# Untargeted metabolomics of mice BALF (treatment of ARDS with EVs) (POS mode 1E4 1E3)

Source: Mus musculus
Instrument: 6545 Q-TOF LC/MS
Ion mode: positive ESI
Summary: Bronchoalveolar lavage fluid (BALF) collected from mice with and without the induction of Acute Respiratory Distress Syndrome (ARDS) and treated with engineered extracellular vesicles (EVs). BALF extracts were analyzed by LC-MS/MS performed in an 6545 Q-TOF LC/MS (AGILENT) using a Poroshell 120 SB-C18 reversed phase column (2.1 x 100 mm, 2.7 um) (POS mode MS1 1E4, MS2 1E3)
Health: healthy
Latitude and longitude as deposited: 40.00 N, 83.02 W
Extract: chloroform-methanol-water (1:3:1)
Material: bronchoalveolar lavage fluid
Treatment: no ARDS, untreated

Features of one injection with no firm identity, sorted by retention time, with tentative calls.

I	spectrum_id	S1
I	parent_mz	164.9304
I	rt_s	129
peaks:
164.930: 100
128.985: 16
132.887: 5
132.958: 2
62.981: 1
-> Reads as inorganic or metal-containing ion. Estimated probability 0.80.

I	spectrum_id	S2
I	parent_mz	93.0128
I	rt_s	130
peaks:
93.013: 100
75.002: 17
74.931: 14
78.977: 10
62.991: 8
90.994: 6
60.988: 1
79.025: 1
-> Reads as inorganic or metal-containing ion. This scan alone may not settle the call. Estimated probability 0.78.

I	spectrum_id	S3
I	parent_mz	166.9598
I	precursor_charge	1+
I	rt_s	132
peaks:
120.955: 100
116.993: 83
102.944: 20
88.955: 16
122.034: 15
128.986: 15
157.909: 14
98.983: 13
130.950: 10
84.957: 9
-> Reads as inorganic or metal-containing ion. Estimated probability 0.80.

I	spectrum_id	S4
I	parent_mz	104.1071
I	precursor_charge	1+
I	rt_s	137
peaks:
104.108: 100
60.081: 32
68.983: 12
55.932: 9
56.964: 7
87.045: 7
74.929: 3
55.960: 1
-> Best ion formula, uncertain: C5H14NO+.

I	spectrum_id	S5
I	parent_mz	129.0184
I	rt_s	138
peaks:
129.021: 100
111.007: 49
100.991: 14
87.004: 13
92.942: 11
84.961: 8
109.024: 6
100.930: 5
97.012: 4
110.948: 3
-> Precursor loses H2O to 111.007. Ranked ion formulas (unconfirmed): C5H5O4+ 0.21. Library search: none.

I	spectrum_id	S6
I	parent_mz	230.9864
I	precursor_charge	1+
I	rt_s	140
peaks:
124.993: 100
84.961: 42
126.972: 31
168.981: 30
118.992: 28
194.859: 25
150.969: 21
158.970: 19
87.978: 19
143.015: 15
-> Reads as inorganic or metal-containing ion. Estimated probability 0.65.

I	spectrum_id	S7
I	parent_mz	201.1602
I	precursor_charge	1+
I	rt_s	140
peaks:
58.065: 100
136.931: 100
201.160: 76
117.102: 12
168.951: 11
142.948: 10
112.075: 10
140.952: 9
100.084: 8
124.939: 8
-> Best ion formula, uncertain: C10H21N2O2+. Estimated probability 0.73.
Peak formulas, by exact mass: m/z 58.065 C3H8N+ | m/z 112.075 C6H10NO+ loss of C4H11NO | m/z 117.102 C5H13N2O+ loss of C5H8O | m/z 201.160 C10H21N2O2+ (precursor)

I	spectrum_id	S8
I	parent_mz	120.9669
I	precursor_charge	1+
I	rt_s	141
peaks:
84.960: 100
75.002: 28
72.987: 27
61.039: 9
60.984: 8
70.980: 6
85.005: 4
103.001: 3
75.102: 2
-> Reads as inorganic or metal-containing ion. Estimated probability 0.80.

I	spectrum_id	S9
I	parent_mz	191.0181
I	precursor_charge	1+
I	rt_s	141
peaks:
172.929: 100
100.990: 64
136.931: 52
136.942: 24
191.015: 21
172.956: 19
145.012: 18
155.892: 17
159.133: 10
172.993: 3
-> The ion is C5H4N4NaO3+. Another ion of the same compound would help confirm this. Some main peaks are unassigned, so the spectrum may be mixed.

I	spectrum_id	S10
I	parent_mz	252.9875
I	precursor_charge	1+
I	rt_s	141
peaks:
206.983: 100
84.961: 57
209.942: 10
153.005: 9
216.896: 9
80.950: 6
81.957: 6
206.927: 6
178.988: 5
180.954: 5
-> Reads as inorganic or metal-containing ion. Estimated probability 0.80.

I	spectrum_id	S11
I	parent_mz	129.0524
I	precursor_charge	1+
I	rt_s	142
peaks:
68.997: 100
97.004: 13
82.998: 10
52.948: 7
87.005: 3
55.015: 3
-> Best ion formula, uncertain: C4H10NaO3+. Another ion of the same compound would help confirm this.

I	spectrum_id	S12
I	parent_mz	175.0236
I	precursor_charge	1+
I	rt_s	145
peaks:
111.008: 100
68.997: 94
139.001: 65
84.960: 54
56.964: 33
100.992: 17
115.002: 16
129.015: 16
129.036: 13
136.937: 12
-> Best ion formula, uncertain: C6H7O6+. This scan alone may not settle the call.

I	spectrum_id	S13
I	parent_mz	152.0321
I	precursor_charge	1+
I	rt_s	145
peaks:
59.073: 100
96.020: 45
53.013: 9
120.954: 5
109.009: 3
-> Best ion formula, uncertain: C5H7NNaO3+. Another ion of the same compound would help confirm this.

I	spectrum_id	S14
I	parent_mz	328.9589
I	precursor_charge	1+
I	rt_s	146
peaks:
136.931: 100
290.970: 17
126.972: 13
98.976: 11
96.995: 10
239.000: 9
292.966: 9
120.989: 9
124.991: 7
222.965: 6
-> Reads as inorganic or metal-containing ion. Estimated probability 0.65.

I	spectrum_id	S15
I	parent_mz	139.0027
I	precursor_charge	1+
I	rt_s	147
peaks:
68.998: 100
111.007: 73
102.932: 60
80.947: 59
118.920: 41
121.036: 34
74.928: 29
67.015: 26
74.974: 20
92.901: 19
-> Reads as inorganic or metal-containing ion. Estimated probability 0.65.

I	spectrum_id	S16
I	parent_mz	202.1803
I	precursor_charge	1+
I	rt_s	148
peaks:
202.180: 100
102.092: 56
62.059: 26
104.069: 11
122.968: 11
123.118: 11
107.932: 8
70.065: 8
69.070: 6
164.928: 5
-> Best ion formula, uncertain: C11H24NO2+. Estimated probability 0.65.
Peak formulas, by exact mass: m/z 69.070 C5H9+ | m/z 70.065 C4H8N+ | m/z 102.092 C5H12NO+ | m/z 123.118 C9H15+ loss of C2H9NO2 | m/z 202.180 C11H24NO2+ (precursor)
Candidates for C11H23NO2 [M+H]+, with the chance of each: 4-Hydroxy-1-(2-hydroxyethyl)-2,2,6,6-tetramethylpiperidine, CC1(C)CC(O)CC(C)(C)N1CCO, p=13% | none of these, p=87%

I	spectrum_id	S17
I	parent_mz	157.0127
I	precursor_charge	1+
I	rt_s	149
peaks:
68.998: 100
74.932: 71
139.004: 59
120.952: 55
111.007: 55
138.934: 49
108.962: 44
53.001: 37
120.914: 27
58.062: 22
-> Precursor loses CH2O2 to 111.007. Formula: undetermined. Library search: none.

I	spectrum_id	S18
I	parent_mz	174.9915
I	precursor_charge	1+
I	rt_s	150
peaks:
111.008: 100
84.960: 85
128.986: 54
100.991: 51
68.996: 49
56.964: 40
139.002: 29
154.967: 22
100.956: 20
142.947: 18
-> Precursor loses CH2O2 to 128.986, C2H2O3 to 100.991. Formula: undetermined. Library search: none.

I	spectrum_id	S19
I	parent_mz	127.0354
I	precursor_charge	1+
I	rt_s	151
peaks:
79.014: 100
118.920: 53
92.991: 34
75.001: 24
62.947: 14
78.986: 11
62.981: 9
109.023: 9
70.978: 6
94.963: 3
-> Probably not a sample metabolite as such: magnesium adduct ion, MgC3H7N2O2+. This scan alone may not settle the call. Estimated probability 0.69.

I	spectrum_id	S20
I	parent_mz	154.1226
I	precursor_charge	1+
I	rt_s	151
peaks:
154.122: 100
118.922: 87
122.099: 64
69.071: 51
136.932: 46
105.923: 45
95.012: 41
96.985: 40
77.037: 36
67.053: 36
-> The ion is C9H16NO+. This scan alone may not settle the call. Some main peaks are unassigned, so the spectrum may be mixed.

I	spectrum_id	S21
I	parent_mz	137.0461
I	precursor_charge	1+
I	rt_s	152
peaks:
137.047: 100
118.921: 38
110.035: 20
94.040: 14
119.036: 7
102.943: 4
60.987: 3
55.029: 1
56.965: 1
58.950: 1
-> Likely formula C5H4N4O ([M+H]+, ion C5H5N4O+).

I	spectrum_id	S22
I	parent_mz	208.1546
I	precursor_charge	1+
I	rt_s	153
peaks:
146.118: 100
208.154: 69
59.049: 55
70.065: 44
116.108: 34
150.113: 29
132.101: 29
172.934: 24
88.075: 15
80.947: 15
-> Best ion formula, uncertain: C9H22NO4+. This spectrum alone may not be enough to confirm it. Estimated probability 0.80.
Peak formulas, by exact mass: m/z 59.049 C3H7O+ | m/z 70.065 C4H8N+ | m/z 88.075 C4H10NO+ | m/z 116.108 C6H14NO+ loss of C3H8O3 | m/z 132.101 C6H14NO2+ loss of C3H8O2 | m/z 146.118 C7H16NO2+ loss of C2H6O2 | m/z 150.113 C6H16NO3+ loss of C3H6O | m/z 208.154 C9H22NO4+ (precursor)
Candidates for C9H22NO4 [M]+, with the chance of each: tris(2-hydroxyethyl)-(2-hydroxypropyl)azanium, CC(O)C[N+](CCO)(CCO)CCO, p=14% | none of these, p=86%

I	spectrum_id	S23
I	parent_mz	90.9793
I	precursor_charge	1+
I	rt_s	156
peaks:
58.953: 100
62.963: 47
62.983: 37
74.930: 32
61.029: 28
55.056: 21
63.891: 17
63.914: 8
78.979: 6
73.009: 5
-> Reads as inorganic or metal-containing ion. Estimated probability 0.80.

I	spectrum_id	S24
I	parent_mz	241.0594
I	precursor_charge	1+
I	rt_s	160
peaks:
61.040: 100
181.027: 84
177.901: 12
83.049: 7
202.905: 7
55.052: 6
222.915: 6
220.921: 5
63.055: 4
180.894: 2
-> Ranked ion formulas (unconfirmed): C6H14N2O6P+ 0.51. Top candidate: [M+H]+ of C6H13N2O6P. If C6H14N2O6P+: assigned ions: 181.027 C5H10O5P+, 83.049 C5H7O+. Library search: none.

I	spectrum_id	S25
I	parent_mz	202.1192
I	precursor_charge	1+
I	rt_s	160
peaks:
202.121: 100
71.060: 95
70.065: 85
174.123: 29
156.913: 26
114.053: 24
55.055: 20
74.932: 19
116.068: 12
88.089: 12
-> Precursor loses CO to 174.123. Ranked ion formulas (unconfirmed): C8H16N3O3+ 0.20. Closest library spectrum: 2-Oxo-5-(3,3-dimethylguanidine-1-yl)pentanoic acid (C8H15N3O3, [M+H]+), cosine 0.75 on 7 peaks; too weak to name it.

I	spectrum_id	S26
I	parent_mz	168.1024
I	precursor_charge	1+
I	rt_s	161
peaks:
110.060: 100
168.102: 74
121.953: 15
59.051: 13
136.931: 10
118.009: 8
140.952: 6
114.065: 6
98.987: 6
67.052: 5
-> The ion is C9H14NO2+. This scan alone may not settle the call. Estimated probability 0.97.
Peak formulas, by exact mass: m/z 110.060 C6H8NO+ loss of C3H6O | m/z 168.102 C9H14NO2+ (precursor)

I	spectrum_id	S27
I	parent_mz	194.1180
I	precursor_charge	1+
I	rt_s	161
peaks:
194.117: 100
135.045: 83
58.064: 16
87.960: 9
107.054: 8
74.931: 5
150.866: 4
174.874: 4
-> The ion is C11H16NO2+. This scan alone may not settle the call. Estimated probability 0.96.
Peak formulas, by exact mass: m/z 135.045 C8H7O2+ loss of C3H9N | m/z 194.117 C11H16NO2+ (precursor)

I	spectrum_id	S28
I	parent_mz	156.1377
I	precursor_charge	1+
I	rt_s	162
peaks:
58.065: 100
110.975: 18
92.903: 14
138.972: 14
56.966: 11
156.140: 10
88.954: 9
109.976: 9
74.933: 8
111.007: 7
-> Formula: undetermined. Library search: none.

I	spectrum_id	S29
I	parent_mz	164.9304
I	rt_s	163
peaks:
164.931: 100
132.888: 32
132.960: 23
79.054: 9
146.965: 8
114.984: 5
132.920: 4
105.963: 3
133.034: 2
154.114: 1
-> Reads as inorganic or metal-containing ion. Estimated probability 0.65.

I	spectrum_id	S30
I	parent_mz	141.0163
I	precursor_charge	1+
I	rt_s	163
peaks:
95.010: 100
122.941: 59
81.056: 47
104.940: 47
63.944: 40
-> Best ion formula, uncertain: C4H6NaO4+. Some main peaks are unassigned, so the spectrum may be mixed.

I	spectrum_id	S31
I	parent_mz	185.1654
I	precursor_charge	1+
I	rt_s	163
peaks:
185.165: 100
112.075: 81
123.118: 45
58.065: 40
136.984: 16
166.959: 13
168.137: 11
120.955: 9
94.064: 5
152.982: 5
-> The ion is C10H21N2O+. This scan alone may not settle the call. Estimated probability 0.98.
Peak formulas, by exact mass: m/z 58.065 C3H8N+ | m/z 112.075 C6H10NO+ loss of C4H11N | m/z 185.165 C10H21N2O+ (precursor)

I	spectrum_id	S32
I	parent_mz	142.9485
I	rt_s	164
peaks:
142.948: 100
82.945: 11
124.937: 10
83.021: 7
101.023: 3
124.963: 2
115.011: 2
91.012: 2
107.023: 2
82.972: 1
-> Precursor loses H2O to 124.937. Formula: undetermined. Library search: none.

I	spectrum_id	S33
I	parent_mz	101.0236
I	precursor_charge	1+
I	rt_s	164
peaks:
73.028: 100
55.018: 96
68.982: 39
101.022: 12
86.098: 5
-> The ion is C4H5O3+. Estimated probability 1.00.
Peak formulas, by exact mass: m/z 55.018 C3H3O+ loss of CH2O2 | m/z 73.028 C3H5O2+ loss of CO | m/z 101.022 C4H5O3+ (precursor)
Candidates, with the chance of each: Succinic acid, O=C(O)CCC(=O)O as [M+H-H2O]+, p=30% | Succinic anhydride, O=C1CCC(=O)O1 as [M+H]+, p=6% | none of these, p=64%

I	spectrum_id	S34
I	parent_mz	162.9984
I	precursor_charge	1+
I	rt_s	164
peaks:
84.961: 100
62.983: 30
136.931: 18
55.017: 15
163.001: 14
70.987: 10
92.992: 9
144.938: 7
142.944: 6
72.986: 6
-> Reads as inorganic or metal-containing ion. Estimated probability 0.80.
